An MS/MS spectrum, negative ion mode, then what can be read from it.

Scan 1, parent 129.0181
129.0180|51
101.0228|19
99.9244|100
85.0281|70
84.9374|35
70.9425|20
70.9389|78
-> Reads as inorganic or metal-containing ion. The spectrum may be mixed. Observed at 1210 s. Energy setting: 21.5.

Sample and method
Organism: Solanum lycopersicum
Acquired on: Thermo Q Exactive Plus Orbitrap
Sample metadata: treatment: hypoxia (48 h waterlogging); strain: Moneymaker; material: roots; method: C30 reversed phase, negative mode; extract: isopropanol/chloroform/methanol lipid extraction; chromatography: Reversed phase; Thermo Accucore C30 (150 x 2.1mm,2.6um)
Study: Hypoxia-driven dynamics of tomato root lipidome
